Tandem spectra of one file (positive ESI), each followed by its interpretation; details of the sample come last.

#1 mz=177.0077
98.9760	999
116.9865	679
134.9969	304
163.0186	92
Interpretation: Probably not a sample metabolite as such: calcium adduct ion, CaC4H9O5+. Elutes at 5.5 min.

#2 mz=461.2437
70.0660	999	C4H8N+
72.0816	95	C4H10N+
84.0451	78	C4H6NO+
84.0815	65	C5H10N+
86.0972	317	C5H12N+
101.0715	64	C4H9N2O+
104.0534	145	C4H10NS+
110.0718	641	C5H8N3+
157.0976	152	C7H13N2O2+
178.1343	94	C10H16N3+
183.1499	226	C10H19N2O+
201.1061	105	C9H17N2OS+
203.1034	77	C8H15N2O4+
205.1008	85	C8H17N2O2S+
211.1445	107	C11H19N2O2+
223.1557	281
229.1011	68
229.1552	809	C11H21N2O3+
251.1508	390
342.1847	111
461.2456	194	C20H37N4O6S+ (precursor)
Interpretation: Ion formula probably C20H37N4O6S+. The call may need more than this one scan. Elutes at 5.5 min.

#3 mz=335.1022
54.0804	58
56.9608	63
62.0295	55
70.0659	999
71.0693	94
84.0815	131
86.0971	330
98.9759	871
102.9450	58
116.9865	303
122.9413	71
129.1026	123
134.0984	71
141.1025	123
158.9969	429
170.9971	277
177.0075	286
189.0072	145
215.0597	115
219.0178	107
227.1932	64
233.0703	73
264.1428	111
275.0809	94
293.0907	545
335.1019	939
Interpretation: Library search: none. No formula scored well. Neutral losses: C2H2O to 293.0907. By mass alone: 141.1025 C7H13N2O+, 129.1026 C6H13N2O+, 86.0971 C5H12N+, 84.0815 C5H10N+. Elutes at 5.5 min.

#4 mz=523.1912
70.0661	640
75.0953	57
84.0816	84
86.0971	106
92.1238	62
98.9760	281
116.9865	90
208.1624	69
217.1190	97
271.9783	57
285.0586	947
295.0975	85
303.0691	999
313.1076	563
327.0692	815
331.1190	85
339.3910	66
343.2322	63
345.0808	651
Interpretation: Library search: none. No formula scored well. By mass alone: 86.0971 C5H12N+, 84.0816 C5H10N+. Elutes at 5.5 min.

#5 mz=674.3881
70.0660	999	C4H8N+
72.0816	42	C4H10N+
84.0816	377	C5H10N+
101.1079	41	C5H13N2+
116.0710	51	C5H10NO2+
120.0813	52	C8H10N+
129.1028	42	C6H13N2O+
136.0763	51	C8H10NO+
147.0770	206	C5H11N2O3+
182.1289	44	C9H16N3O+
183.1494	42	C10H19N2O+
217.1342	100	C13H17N2O+
226.1192	53	C10H16N3O3+
227.1028	55	C10H15N2O4+
233.1291	676	C13H17N2O2+
244.1298	913	C10H18N3O4+
245.1294	51	C14H17N2O2+
261.1245	548	C14H17N2O3+
281.1987	50	C14H25N4O2+
299.2084	60	C14H27N4O3+
376.1879	262	C19H26N3O5+
504.2462	257	C24H34N5O7+ loss of C9H18N2O
559.3276	53
674.3921	526	C33H52N7O8+ (precursor)
Interpretation: Ion formula probably C33H52N7O8+. This scan alone may not settle the call. Elutes at 5.5 min.

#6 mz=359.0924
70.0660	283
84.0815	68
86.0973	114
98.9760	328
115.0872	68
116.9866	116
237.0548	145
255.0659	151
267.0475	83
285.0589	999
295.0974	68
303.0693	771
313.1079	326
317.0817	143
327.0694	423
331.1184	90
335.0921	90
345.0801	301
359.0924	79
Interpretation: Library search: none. No formula scored well. Neutral losses: C2H2O to 317.0817. By mass alone: 115.0872 C5H11N2O+, 84.0815 C5H10N+. Elutes at 5.5 min.

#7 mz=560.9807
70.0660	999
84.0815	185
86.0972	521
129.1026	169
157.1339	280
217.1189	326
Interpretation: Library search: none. No formula scored well. By mass alone: 157.1339 C8H17N2O+, 129.1026 C6H13N2O+, 86.0972 C5H12N+, 84.0815 C5H10N+. Elutes at 5.4 min.

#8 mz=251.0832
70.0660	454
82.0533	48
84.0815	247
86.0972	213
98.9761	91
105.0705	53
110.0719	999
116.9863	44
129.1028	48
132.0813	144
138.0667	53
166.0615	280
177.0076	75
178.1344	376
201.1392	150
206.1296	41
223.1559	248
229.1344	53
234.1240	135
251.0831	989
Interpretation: Ion formula C10H16N2NaO2S+; adduct and structure open. This ion alone may not settle the call. Elutes at 5.5 min.

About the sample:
Source: Pseudomonas frederiksbergensis
MS platform: Q Exactive
Preparation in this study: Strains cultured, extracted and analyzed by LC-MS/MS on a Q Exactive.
Strain: OS210
Title: Tiny Earth JGI strains Batch 1
Keywords: Tiny Earth, JGI, Antibiotic Discovery
MassIVE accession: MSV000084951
